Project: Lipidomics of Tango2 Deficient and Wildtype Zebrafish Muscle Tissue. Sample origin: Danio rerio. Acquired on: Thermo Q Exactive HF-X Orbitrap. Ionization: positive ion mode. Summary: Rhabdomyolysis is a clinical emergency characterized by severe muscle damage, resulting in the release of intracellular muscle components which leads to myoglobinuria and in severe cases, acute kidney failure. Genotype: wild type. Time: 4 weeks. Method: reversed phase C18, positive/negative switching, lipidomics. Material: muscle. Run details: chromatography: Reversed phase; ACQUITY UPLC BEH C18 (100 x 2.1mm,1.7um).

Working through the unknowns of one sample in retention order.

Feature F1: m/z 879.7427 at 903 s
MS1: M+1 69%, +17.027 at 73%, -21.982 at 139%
VS over 50%: 879.742 [C55H100NaO6+ precursor]
M 5 to 20%: 95.086 [C7H11+], 109.101 [C8H13+], 215.023, 215.045, 573.493 [C37H65O4+], 595.471 [C37H64NaO4+], 601.520, 623.502 [C39H68NaO4+]
W up to 5%: 67.055 [C5H7+], 69.071 [C5H9+], 71.086 [C5H11+], 81.071 [C6H9+], 83.086 [C6H11+], 85.102 [C6H13+], 93.071 [C7H9+], 97.102 [C7H13+], 107.086 [C8H11+], 119.086 [C9H11+], 121.102 [C9H13+], 123.117 [C9H15+], 133.103 [C10H13+], 135.117 [C10H15+], 161.132 [C12H17+], 214.970, 215.004, 215.067, 215.100, 377.906, 521.677, 575.503 [C35H68NaO4+], 579.537, 597.487 [C37H66NaO4+], 599.504, 603.530, 802.138
Annotation: Likely formula C55H100O6 ([M+Na]+, ion C55H100NaO6+). Likely class: Glycerolipids. This scan alone may not settle the call.

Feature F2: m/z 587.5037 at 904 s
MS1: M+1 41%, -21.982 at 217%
VS over 50%: 81.071 [C6H9+], 95.086 [C7H11+], 587.504 [C38H67O4+ precursor]
S 20 to 50%: 57.071 [C4H9+], 67.055 [C5H7+], 69.071 [C5H9+], 71.086 [C5H11+], 79.055 [C6H7+], 83.086 [C6H11+], 93.071 [C7H9+], 97.102 [C7H13+], 107.086 [C8H11+], 109.102 [C8H13+], 121.102 [C9H13+], 123.117 [C9H15+], 135.117 [C10H15+]
M 5 to 20%: 55.055 [C4H7+], 85.102 [C6H13+], 91.055 [C7H7+], 105.070 [C8H9+], 111.117 [C8H15+], 119.086 [C9H11+], 131.086 [C10H11+], 133.102 [C10H13+], 137.133 [C10H17+], 147.117 [C11H15+], 149.133 [C11H17+], 161.133 [C12H17+], 163.148 [C12H19+], 215.072, 215.109, 261.222 [C18H29O+], 317.249 [C21H33O2+]
W up to 5%: 85.065 [C5H9O+], 145.101 [C11H13+], 159.117 [C12H15+]
Annotation: Ion formula probably C38H67O4+.

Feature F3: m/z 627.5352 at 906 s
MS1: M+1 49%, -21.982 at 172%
VS over 50%: 67.055 [C5H7+], 81.071 [C6H9+], 95.086 [C7H11+], 627.535 [C41H71O4+ precursor]
S 20 to 50%: 55.055 [C4H7+], 57.071 [C4H9+], 69.071 [C5H9+], 71.086 [C5H11+], 79.055 [C6H7+], 83.086 [C6H11+], 91.055 [C7H7+], 93.070 [C7H9+], 97.102 [C7H13+], 105.070 [C8H9+], 107.086 [C8H11+], 109.102 [C8H13+], 121.102 [C9H13+], 135.117 [C10H15+], 214.981
M 5 to 20%: 60.942, 85.102 [C6H13+], 111.117 [C8H15+], 119.086 [C9H11+], 123.117 [C9H15+], 131.086 [C10H11+], 133.102 [C10H13+], 145.102 [C11H13+], 147.117 [C11H15+], 149.133 [C11H17+], 159.117 [C12H15+], 161.133 [C12H17+], 163.149 [C12H19+], 173.133 [C13H17+], 175.149 [C13H19+], 215.007, 261.222 [C18H29O+]
Annotation: Likely formula C41H72O5 ([M+H-H2O]+, ion C41H71O4+).

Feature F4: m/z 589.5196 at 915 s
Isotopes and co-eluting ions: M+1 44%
VS over 50%: 69.071 [C5H9+], 81.070 [C6H9+], 83.086 [C6H11+], 95.086 [C7H11+], 589.520 [C38H69O4+ precursor]
S 20 to 50%: 55.055 [C4H7+], 57.071 [C4H9+], 67.055 [C5H7+], 71.086 [C5H11+], 93.070 [C7H9+], 97.102 [C7H13+], 109.102 [C8H13+], 121.101 [C9H13+], 123.117 [C9H15+], 135.117 [C10H15+], 215.090
M 5 to 20%: 79.055 [C6H7+], 85.102 [C6H13+], 107.086 [C8H11+], 111.117 [C8H15+], 137.132 [C10H17+], 147.117 [C11H15+], 149.133 [C11H17+], 151.148 [C11H19+], 163.149 [C12H19+], 251.238 [C17H31O+], 263.238 [C18H31O+], 265.253 [C18H33O+]
W up to 5%: 60.902, 85.065 [C5H9O+], 97.065 [C6H9O+], 111.081 [C7H11O+], 125.133 [C9H17+], 133.101 [C10H13+], 233.227 [C17H29+], 247.243 [C18H31+]
Annotation: Likely formula C38H70O5 ([M+H-H2O]+, ion C38H69O4+). Likely class: Glycerolipids.

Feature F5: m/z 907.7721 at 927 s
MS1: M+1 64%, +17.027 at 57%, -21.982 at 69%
VS over 50%: 907.774 [C57H104NaO6+ precursor]
M 5 to 20%: 81.070 [C6H9+], 95.086 [C7H11+], 109.102 [C8H13+], 601.519, 623.501, 625.517 [C39H70NaO4+]
W up to 5%: 66.936, 67.055 [C5H7+], 69.070 [C5H9+], 71.086 [C5H11+], 74.061, 79.055 [C6H7+], 83.086 [C6H11+], 85.102 [C6H13+], 93.070 [C7H9+], 97.102 [C7H13+], 111.117 [C8H15+], 121.102 [C9H13+], 133.101 [C10H13+], 149.134 [C11H17+], 156.105, 355.073, 603.535, 607.572, 627.538 [C41H71O4+], 629.553, 651.536 [C41H72NaO4+], 703.673 [C48H88NaO+], 905.757
Annotation: Ion formula probably C57H104NaO6+.

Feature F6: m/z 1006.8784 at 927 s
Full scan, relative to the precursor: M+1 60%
VS over 50%: 81.071 [C6H9+], 83.086 [C6H11+], 93.071 [C7H9+], 95.086 [C7H11+], 109.102 [C8H13+], 711.633 [C47H83O4+]
S 20 to 50%: 79.055 [C6H7+], 85.102 [C6H13+], 91.055 [C7H7+], 97.102 [C7H13+], 105.070 [C8H9+], 107.086 [C8H11+], 119.085 [C9H11+], 121.102 [C9H13+], 123.117 [C9H15+], 133.101 [C10H13+], 135.117 [C10H15+], 149.133 [C11H17+], 161.133 [C12H17+], 261.220, 595.470, 709.607
M 5 to 20%: 71.086 [C5H11+], 111.117 [C8H15+], 131.085 [C10H11+], 145.101 [C11H13+], 147.117 [C11H15+], 159.117 [C12H15+], 173.132, 577.520 [C37H69O4+], 623.500, 660.598 [C42H78NO4+], 661.598, 685.603 [C44H79NO4+•], 703.830, 707.593
Annotation: Ion formula probably C65H116NO6+.

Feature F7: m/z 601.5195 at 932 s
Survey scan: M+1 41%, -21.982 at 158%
VS over 50%: 67.055 [C5H7+], 81.071 [C6H9+], 95.086 [C7H11+], 601.519 [C39H69O4+ precursor]
S 20 to 50%: 55.055 [C4H7+], 57.071 [C4H9+], 69.071 [C5H9+], 71.086 [C5H11+], 79.055 [C6H7+], 83.086 [C6H11+], 93.070 [C7H9+], 97.102 [C7H13+], 107.086 [C8H11+], 109.102 [C8H13+], 121.101 [C9H13+], 123.117 [C9H15+], 135.117 [C10H15+], 215.071
M 5 to 20%: 60.915, 85.102 [C6H13+], 91.055 [C7H7+], 105.070 [C8H9+], 111.117 [C8H15+], 119.086 [C9H11+], 131.086 [C10H11+], 133.102 [C10H13+], 137.133 [C10H17+], 147.117 [C11H15+], 149.133 [C11H17+], 161.133 [C12H17+], 163.149 [C12H19+], 175.148 [C13H19+], 215.092, 263.237 [C18H31O+], 265.254 [C18H33O+]
W up to 5%: 261.221
Annotation: Likely formula C39H70O5 ([M+H-H2O]+, ion C39H69O4+).

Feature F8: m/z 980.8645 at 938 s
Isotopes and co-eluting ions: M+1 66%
VS over 50%: 81.070 [C6H9+], 95.086 [C7H11+], 109.101 [C8H13+], 119.086 [C9H11+], 299.061, 661.614 [C43H81O4+]
S 20 to 50%: 69.071 [C5H9+], 71.086 [C5H11+], 73.047, 79.055 [C6H7+], 83.086 [C6H11+], 85.102 [C6H13+], 91.055 [C7H7+], 93.070 [C7H9+], 97.102 [C7H13+], 105.071 [C8H9+], 107.086 [C8H11+], 111.117 [C8H15+], 117.070 [C9H9+], 121.102 [C9H13+], 123.117 [C9H15+], 131.086 [C10H11+], 133.102 [C10H13+], 145.102 [C11H13+], 147.117 [C11H15+], 149.045 [C5H9O5+], 159.116, 201.164 [C15H21+], 355.073, 359.029, 360.028, 597.486, 659.595, 681.582 [C45H77O4+], 687.624
M 5 to 20%: 175.149 [C13H19+]
Annotation: Ion formula probably C63H114NO6+.

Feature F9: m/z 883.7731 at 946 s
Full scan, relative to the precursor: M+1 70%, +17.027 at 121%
VS over 50%: 883.773 [C55H104NaO6+ precursor]
M 5 to 20%: 71.086 [C5H11+], 81.070 [C6H9+], 95.086 [C7H11+], 577.520, 579.535, 599.499, 601.517 [C37H70NaO4+], 605.549 [C37H74NaO4+], 627.534 [C39H72NaO4+]
W up to 5%: 67.055 [C5H7+], 69.071 [C5H9+], 83.086 [C6H11+], 85.102 [C6H13+], 97.102 [C7H13+], 107.086 [C8H11+], 109.102 [C8H13+], 121.102 [C9H13+], 123.117 [C9H15+], 123.127, 135.117 [C10H15+], 149.132, 574.971, 702.454
Annotation: Ion formula C55H104NaO6+; adduct and structure open. Likely class: Glycerolipids.

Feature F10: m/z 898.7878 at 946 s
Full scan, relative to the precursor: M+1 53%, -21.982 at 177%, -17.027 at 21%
VS over 50%: 898.794 [C57H104NO6+ precursor]
S 20 to 50%: 81.071 [C6H9+], 95.086 [C7H11+], 109.102 [C8H13+], 599.503, 603.532
M 5 to 20%: 67.055 [C5H7+], 69.071 [C5H9+], 71.086 [C5H11+], 79.055 [C6H7+], 83.086 [C6H11+], 85.102 [C6H13+], 93.071 [C7H9+], 97.102 [C7H13+], 107.086 [C8H11+], 121.101 [C9H13+], 135.117 [C10H15+], 149.133 [C11H17+], 261.222 [C18H29O+], 265.254 [C18H33O+], 339.290 [C21H39O3+], 592.538, 601.519 [C39H69O4+], 616.534 [C39H70NO4+], 628.540
W up to 5%: 105.071 [C8H9+], 111.117 [C8H15+], 119.086 [C9H11+], 123.117 [C9H15+], 133.102 [C10H13+], 161.133 [C12H17+], 173.133 [C13H17+], 597.497, 606.557, 614.520, 702.523
Annotation: Ion formula C57H104NO6+; adduct and structure open. Likely class: Glycerolipids.

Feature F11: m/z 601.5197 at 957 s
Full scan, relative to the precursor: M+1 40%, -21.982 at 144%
VS over 50%: 67.055 [C5H7+], 81.071 [C6H9+], 95.086 [C7H11+], 601.519 [C39H69O4+ precursor]
S 20 to 50%: 57.071 [C4H9+], 69.071 [C5H9+], 83.086 [C6H11+], 93.070 [C7H9+], 97.102 [C7H13+], 109.102 [C8H13+], 121.102 [C9H13+], 123.117 [C9H15+], 135.117 [C10H15+]
M 5 to 20%: 55.055 [C4H7+], 71.086 [C5H11+], 79.055 [C6H7+], 85.102 [C6H13+], 91.055 [C7H7+], 99.081 [C6H11O+], 105.070 [C8H9+], 107.086 [C8H11+], 111.117 [C8H15+], 119.086 [C9H11+], 133.101 [C10H13+], 137.133 [C10H17+], 147.117 [C11H15+], 149.133 [C11H17+], 161.133 [C12H17+], 163.148 [C12H19+], 175.148 [C13H19+], 215.052, 215.090, 247.243 [C18H31+], 263.237, 265.254 [C18H33O+]
W up to 5%: 97.065 [C6H9O+]
Annotation: Likely formula C39H70O5 ([M+H-H2O]+, ion C39H69O4+).

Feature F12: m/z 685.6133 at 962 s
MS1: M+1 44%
VS over 50%: 67.055 [C5H7+], 69.071 [C5H9+], 81.070 [C6H9+], 83.086 [C6H11+], 95.086 [C7H11+], 97.102 [C7H13+], 109.102 [C8H13+], 685.614 [C45H81O4+ precursor]
S 20 to 50%: 55.055 [C4H7+], 57.071 [C4H9+], 93.071 [C7H9+], 121.101 [C9H13+], 123.117 [C9H15+]
M 5 to 20%: 60.938, 71.086 [C5H11+], 79.055 [C6H7+], 85.102 [C6H13+], 91.055 [C7H7+], 105.070 [C8H9+], 107.086 [C8H11+], 111.117 [C8H15+], 119.086 [C9H11+], 133.101 [C10H13+], 135.117 [C10H15+], 137.133 [C10H17+], 147.117 [C11H15+], 149.133 [C11H17+], 161.133 [C12H17+], 163.149 [C12H19+], 175.149 [C13H19+], 245.225, 263.237 [C18H31O+], 331.338 [C24H43+], 349.347 [C24H45O+], 384.324, 386.340
Annotation: Ion formula probably C45H81O4+.

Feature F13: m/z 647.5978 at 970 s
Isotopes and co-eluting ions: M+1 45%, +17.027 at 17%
VS over 50%: 81.071 [C6H9+], 83.086 [C6H11+], 95.086 [C7H11+], 647.597 [C42H79O4+ precursor]
S 20 to 50%: 57.071 [C4H9+], 67.055 [C5H7+], 69.071 [C5H9+], 71.086 [C5H11+], 85.102 [C6H13+], 97.102 [C7H13+], 109.102 [C8H13+], 111.117 [C8H15+], 123.117 [C9H15+]
M 5 to 20%: 55.055 [C4H7+], 93.070 [C7H9+], 100.113, 121.101 [C9H13+], 135.117 [C10H15+], 137.132 [C10H17+], 149.133 [C11H17+], 151.148 [C11H19+], 321.315 [C22H41O+], 366.371, 381.384, 382.387, 383.399
W up to 5%: 60.934, 79.055 [C6H7+], 85.065 [C5H9O+], 107.086 [C8H11+], 117.139, 125.133 [C9H17+], 247.243 [C18H31+], 265.253 [C18H33O+], 349.346, 364.356
Annotation: Ion formula probably C42H79O4+.

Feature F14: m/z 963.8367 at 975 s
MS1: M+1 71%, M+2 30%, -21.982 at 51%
VS over 50%: 963.837 [C61H112NaO6+ precursor]
M 5 to 20%: 74.061, 215.097, 381.384, 645.632, 685.608
W up to 5%: 69.071 [C5H9+], 71.086 [C5H11+], 81.071 [C6H9+], 83.086 [C6H11+], 85.102 [C6H13+], 93.070 [C7H9+], 95.086 [C7H11+], 97.102 [C7H13+], 100.113, 109.102 [C8H13+], 111.118 [C8H15+], 121.101 [C9H13+], 123.118 [C9H15+], 133.032, 135.117 [C10H15+], 214.961, 215.074, 215.121, 215.201 [C13H27O2+], 364.360, 551.520, 573.488, 595.471 [C37H64NaO4+], 597.478, 601.520, 623.504 [C39H68NaO4+], 657.583, 663.630, 679.569 [C43H76NaO4+], 707.594
Annotation: Ion formula C61H112NaO6+; adduct and structure open. This ion alone may not settle the call.

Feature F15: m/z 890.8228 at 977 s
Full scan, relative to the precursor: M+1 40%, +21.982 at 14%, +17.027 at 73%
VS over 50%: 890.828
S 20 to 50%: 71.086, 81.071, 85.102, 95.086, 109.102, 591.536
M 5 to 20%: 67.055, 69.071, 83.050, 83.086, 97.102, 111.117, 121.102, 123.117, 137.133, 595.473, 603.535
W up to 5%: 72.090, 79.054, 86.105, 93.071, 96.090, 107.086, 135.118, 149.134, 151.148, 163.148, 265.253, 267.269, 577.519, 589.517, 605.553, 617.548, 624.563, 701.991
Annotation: Fragments with one fitting formula: 163.148 C12H19+, 149.134 C11H17+, 137.133 C10H17+, 135.118 C10H15+, 123.117 C9H15+, 121.102 C9H13+, 111.117 C8H15+, 109.102 C8H13+, 107.086 C8H11+, 97.102 C7H13+, 95.086 C7H11+, 93.071 C7H9+, 85.102 C6H13+, 83.086 C6H11+, 83.050 C5H7O+, 81.071 C6H9+, 79.054 C6H7+, 71.086 C5H11+, 69.071 C5H9+, 67.055 C5H7+. Formula: undetermined. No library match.

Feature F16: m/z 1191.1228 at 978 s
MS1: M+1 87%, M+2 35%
VS over 50%: 889.823 [C57H109O6+]
S 20 to 50%: 917.854 [C59H113O6+]
M 5 to 20%: 83.050 [C5H7O+], 83.086 [C6H11+], 85.102 [C6H13+], 95.086 [C7H11+], 97.102 [C7H13+], 109.102 [C8H13+], 623.565, 651.591
W up to 5%: 111.117, 123.117 [C9H15+], 137.132, 155.837, 301.686, 329.369, 702.263
Annotation: Ion formula probably C75H148NO8+.
Chance of each structure for C75H144O8 [M+NH4]+: CCCCCCCCCCCCCCCCCC(=O)OCC(COC(=O)CCCCCCCCCCCCCCC)(COC(=O)CCCCCCCCCCCCCCCCC)COC(=O)CCCCCCCCCCCCCCCCC (24%); CCCCCCCCCCCCCCCCCC(=O)OCC(COC(=O)CCCCCCCCCCCCCCCC)OC(=O)CCCCCCCCCC(CCCCCCC)C(CCCCCCCCC)CCCCCCCC(=O)OC (10%); other (66%)
